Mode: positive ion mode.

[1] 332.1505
Masse 105.0352, Int. 1082 | Masse 149.0600, Int. 10000 = C9H9O2+ (*CCOC(=O)c1ccccc1) | Masse 315.1231, Int. 1610 = C18H19O5+ loss of NH3 | Masse 332.1514, Int. 839 = C18H22NO5+ precursor
Likely Diethylene glycol dibenzoate, O=C(OCCOCCOC(=O)c1ccccc1)c1ccccc1 (C18H18O5, [M+NH4]+). Class: Benzene and substituted derivatives. Estimated probability 0.87. Retention 0.7 min.
Structure candidates for C18H18O5 [M+NH4]+, most likely first: Diethylene glycol dibenzoate, O=C(OCCOCCOC(=O)c1ccccc1)c1ccccc1: 87%; other: 13%

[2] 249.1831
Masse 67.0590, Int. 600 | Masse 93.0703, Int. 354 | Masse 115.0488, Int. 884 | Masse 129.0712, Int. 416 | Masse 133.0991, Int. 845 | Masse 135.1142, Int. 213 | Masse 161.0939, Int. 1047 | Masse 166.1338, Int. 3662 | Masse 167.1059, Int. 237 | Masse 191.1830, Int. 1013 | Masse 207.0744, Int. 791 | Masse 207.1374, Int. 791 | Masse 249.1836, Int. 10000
Mass differences fit C3H6 to 207.1374. No confident formula. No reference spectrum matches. Retention 1.0 min.

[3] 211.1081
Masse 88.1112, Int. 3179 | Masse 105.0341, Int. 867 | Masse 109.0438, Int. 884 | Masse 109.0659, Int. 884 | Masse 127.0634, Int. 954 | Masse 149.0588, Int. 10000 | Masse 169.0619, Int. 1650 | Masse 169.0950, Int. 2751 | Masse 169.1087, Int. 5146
Mass differences fit C3H6 to 169.0619. Ranked ion formulas (unconfirmed): C10H15N2O3+ 0.51. The first would be C10H14N2O3 as [M+H]+. If C10H15N2O3+: peaks explained: 169.0619 C7H9N2O3+, 149.0588 C9H9O2+, 109.0659 C7H9O+, 105.0341 C7H5O+. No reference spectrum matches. Retention 1.1 min.

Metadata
Source: Mus musculus
Run details: enos background: +/+; genotype: db/db; material: retina; health: diabetic
Project: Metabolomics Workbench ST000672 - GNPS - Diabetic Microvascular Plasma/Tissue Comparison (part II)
